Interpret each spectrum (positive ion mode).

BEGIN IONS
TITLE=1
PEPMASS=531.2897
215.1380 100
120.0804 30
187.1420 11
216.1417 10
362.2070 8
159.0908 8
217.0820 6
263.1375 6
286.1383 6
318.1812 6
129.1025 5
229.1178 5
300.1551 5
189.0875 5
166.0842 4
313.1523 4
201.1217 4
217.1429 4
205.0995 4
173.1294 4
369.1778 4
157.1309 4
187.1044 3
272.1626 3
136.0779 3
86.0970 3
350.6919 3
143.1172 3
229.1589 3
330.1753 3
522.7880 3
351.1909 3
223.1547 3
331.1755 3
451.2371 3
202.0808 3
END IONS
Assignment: Low-mass fragments fit 159.0908 C10H11N2+, 129.1025 C6H13N2O+, 120.0804 C8H10N+. Observed at 3.9 min.

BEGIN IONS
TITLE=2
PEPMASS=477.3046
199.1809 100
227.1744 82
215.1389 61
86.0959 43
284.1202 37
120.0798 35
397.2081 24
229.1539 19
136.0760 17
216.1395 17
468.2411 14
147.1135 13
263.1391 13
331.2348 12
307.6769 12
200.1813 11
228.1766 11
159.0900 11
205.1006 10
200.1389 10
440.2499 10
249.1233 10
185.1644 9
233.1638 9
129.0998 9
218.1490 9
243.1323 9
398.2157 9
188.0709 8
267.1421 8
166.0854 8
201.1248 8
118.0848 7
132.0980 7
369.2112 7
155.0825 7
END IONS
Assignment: Low-mass fragments fit 136.0760 C8H10NO+, 120.0798 C8H10N+, 86.0959 C5H12N+. Observed at 3.9 min.

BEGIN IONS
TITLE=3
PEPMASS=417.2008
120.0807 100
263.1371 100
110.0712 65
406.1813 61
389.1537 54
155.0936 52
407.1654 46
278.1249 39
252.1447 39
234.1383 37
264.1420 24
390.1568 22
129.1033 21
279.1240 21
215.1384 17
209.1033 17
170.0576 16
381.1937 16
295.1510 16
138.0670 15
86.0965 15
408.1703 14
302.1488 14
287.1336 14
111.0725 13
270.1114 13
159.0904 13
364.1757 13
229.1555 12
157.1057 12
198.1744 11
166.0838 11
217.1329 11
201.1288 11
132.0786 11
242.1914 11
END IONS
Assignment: Low-mass fragments fit 120.0807 C8H10N+, 86.0965 C5H12N+. Observed at 3.9 min.

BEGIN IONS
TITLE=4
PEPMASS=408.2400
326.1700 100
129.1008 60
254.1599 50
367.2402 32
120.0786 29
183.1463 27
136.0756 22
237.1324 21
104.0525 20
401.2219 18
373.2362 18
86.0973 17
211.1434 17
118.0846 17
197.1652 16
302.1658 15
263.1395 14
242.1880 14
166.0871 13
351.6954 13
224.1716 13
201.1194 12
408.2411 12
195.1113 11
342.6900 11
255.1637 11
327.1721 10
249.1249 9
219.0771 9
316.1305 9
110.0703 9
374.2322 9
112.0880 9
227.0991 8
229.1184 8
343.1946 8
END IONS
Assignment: Low-mass fragments fit 136.0756 C8H10NO+, 110.0703 C5H8N3+. Observed at 3.9 min.

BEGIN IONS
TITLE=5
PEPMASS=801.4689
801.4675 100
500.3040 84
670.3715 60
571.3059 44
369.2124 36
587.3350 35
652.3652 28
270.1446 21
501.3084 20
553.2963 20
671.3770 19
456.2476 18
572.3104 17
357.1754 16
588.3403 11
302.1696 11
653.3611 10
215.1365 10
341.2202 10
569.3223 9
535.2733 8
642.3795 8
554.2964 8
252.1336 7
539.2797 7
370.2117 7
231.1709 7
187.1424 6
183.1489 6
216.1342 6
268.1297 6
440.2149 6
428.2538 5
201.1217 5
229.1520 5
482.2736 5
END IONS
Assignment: Ion formula probably C36H65N8O12+. (p = 0.56). Observed at 3.9 min.
Annotated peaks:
- 183.1489 = C10H19N2O+
- 216.1342 = C9H18N3O3+
- 231.1709 = C11H23N2O3+
- 252.1336 = C12H18N3O3+
- 302.1696 = C13H24N3O5+
- 370.2117 = C21H28N3O3+
- 554.2964 = C28H44NO10+
- 569.3223 = C21H45N8O10+
- 587.3350 = C21H47N8O11+
- 642.3795 = C29H52N7O9+
- 801.4675 = precursor

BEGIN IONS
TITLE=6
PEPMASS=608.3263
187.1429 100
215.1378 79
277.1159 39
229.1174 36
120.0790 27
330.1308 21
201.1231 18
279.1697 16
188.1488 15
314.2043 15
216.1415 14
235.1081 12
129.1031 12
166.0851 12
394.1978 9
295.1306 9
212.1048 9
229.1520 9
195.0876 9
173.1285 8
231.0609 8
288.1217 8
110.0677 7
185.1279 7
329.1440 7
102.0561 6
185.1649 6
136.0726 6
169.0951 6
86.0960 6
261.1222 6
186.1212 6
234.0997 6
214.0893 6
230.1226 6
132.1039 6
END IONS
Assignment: Ion formula probably C29H46N5O9+. A better scan would help confirm this. (p = 0.65). Observed at 3.9 min.
Annotated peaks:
- 86.0960 = C5H12N+
- 166.0851 = C9H12NO2+
- 173.1285 = C8H17N2O2+
- 185.1279 = C9H17N2O2+
- 185.1649 = C10H21N2O+
- 195.0876 = C8H11N4O2+
- 201.1231 = C9H17N2O3+
- 215.1378 = C10H19N2O3+
- 229.1174 = C10H17N2O4+
- 231.0609 = C8H11N2O6+
- 235.1081 = C12H15N2O3+
- 261.1222 = C14H17N2O3+
- 279.1697 = C15H23N2O3+
- 288.1217 = C16H18NO4+
- 314.2043 = C10H28N5O6+
- 329.1440 = C13H21N4O6+

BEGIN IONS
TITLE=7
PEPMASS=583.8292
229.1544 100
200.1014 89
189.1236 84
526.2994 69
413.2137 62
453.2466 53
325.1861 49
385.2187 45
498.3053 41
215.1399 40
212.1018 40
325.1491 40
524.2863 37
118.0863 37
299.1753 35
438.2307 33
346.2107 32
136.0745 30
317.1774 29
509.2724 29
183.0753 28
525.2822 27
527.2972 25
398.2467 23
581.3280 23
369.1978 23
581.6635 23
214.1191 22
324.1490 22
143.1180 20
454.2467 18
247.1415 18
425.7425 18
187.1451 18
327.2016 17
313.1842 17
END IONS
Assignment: Low-mass fragments fit 143.1180 C7H15N2O+, 118.0863 C5H12NO2+. Observed at 3.9 min.

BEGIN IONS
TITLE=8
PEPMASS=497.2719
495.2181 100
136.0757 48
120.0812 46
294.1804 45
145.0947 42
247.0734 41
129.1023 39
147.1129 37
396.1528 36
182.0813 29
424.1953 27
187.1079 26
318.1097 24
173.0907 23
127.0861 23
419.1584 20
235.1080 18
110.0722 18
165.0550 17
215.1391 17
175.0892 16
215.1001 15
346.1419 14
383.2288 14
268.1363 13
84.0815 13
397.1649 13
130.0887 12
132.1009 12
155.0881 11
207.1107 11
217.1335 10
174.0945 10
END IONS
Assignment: Low-mass fragments fit 136.0757 C8H10NO+, 129.1023 C6H13N2O+, 120.0812 C8H10N+, 84.0815 C5H10N+. Observed at 4.0 min.

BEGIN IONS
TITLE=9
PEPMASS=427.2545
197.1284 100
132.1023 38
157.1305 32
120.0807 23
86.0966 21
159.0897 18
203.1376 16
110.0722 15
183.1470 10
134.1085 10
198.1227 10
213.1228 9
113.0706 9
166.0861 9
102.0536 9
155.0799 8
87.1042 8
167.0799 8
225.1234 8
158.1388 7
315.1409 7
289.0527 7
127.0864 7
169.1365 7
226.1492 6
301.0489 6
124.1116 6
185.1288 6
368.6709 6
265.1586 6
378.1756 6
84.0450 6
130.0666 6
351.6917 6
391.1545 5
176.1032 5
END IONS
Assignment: Ion formula probably C20H35N4O6+. A better scan would help confirm this. (p = 0.75). Observed at 4.0 min.
Annotated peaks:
- 84.0450 = C4H6NO+
- 86.0966 = C5H12N+
- 113.0706 = C5H9N2O+
- 120.0807 = C8H10N+
- 124.1116 = C8H14N+
- 127.0864 = C6H11N2O+
- 132.1023 = C6H14NO2+
- 166.0861 = C9H12NO2+
- 176.1032 = C6H14N3O3+
- 185.1288 = C9H17N2O2+
- 197.1284 = C10H17N2O2+
- 198.1227 = C9H16N3O2+
- 203.1376 = C9H19N2O3+
- 213.1228 = C10H17N2O3+
- 225.1234 = C11H17N2O3+

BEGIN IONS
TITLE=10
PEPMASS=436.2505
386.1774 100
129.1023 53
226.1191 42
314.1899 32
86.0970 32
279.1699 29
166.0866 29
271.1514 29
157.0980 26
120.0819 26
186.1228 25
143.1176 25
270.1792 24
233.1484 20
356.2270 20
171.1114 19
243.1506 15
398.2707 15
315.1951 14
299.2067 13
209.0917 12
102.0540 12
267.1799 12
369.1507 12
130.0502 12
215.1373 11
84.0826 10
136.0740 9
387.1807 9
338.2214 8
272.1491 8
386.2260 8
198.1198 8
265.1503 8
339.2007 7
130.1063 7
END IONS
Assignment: Low-mass fragments fit 166.0866 C9H12NO2+, 143.1176 C7H15N2O+, 130.0502 C5H8NO3+, 129.1023 C6H13N2O+, 102.0540 C4H8NO2+, 86.0970 C5H12N+. Observed at 4.0 min.

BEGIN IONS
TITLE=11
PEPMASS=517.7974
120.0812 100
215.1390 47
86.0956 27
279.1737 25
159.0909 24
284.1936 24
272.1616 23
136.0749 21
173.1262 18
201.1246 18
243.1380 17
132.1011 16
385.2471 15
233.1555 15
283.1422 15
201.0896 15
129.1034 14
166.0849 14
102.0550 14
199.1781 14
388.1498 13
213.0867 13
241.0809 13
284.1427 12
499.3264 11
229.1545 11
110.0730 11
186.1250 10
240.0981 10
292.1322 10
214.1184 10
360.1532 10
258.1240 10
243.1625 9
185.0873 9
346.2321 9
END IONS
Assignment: Low-mass fragments fit 159.0909 C10H11N2+, 120.0812 C8H10N+, 102.0550 C4H8NO2+, 86.0956 C5H12N+. Observed at 4.0 min.

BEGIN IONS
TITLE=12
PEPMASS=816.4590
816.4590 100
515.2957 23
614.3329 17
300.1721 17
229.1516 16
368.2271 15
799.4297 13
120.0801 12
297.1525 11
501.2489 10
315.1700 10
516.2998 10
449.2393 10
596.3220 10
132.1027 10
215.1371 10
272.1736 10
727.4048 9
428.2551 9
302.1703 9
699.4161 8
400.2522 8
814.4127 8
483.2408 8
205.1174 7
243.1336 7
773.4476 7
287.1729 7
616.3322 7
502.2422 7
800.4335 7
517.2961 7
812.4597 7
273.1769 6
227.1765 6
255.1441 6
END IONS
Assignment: Mass differences fit NH3 to 799.4297. Low-mass fragments fit 120.0801 C8H10N+. Observed at 4.1 min.

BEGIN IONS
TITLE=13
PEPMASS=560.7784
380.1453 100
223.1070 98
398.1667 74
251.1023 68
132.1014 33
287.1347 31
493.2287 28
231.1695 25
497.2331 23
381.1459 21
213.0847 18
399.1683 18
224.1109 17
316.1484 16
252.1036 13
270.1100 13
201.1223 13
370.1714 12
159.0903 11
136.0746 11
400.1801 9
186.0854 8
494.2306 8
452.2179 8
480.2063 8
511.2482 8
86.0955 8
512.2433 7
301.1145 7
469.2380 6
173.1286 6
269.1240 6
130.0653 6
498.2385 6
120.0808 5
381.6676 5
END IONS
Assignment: Low-mass fragments fit 130.0653 C9H8N+, 120.0808 C8H10N+, 86.0955 C5H12N+. Observed at 4.1 min.

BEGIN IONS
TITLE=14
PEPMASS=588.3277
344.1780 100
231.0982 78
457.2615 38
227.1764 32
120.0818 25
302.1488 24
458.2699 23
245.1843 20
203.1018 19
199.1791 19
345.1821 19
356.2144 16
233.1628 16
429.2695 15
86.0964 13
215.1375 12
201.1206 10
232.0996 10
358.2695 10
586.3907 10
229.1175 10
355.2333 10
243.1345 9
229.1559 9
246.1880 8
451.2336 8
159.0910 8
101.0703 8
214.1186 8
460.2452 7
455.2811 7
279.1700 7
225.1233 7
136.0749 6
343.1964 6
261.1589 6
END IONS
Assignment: Low-mass fragments fit 159.0910 C10H11N2+, 101.0703 C4H9N2O+, 86.0964 C5H12N+. Observed at 4.1 min.

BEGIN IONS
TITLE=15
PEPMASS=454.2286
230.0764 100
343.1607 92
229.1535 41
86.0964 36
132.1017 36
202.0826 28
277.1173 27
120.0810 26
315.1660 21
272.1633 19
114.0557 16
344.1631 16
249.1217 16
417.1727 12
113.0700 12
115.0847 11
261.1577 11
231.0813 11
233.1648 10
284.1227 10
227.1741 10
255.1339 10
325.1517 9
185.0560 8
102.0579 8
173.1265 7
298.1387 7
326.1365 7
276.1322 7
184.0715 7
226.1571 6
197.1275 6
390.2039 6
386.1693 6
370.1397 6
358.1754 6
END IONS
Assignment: Low-mass fragments fit 132.1017 C6H14NO2+, 120.0810 C8H10N+, 113.0700 C5H9N2O+, 86.0964 C5H12N+. Formula candidates: C20H32N5O7+ (88% of fragment height). Observed at 4.1 min.

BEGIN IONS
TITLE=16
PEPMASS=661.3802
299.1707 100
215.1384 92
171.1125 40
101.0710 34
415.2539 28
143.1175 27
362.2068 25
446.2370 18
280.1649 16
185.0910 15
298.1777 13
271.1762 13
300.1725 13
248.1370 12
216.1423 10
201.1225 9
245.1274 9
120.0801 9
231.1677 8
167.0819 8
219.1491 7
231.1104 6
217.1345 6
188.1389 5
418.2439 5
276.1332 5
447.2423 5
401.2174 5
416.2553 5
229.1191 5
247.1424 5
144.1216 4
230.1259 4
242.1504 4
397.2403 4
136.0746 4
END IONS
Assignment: Low-mass fragments fit 120.0801 C8H10N+, 101.0710 C4H9N2O+. Observed at 4.1 min.

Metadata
Species: Homo sapiens
Acquired on: maXis
Clinical group: cystic fibrosis
Material: sputum
Extract: ethyl acetate and methanol
Method: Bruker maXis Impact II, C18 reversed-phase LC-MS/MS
Project: Longitudinal CF Sputum Samples
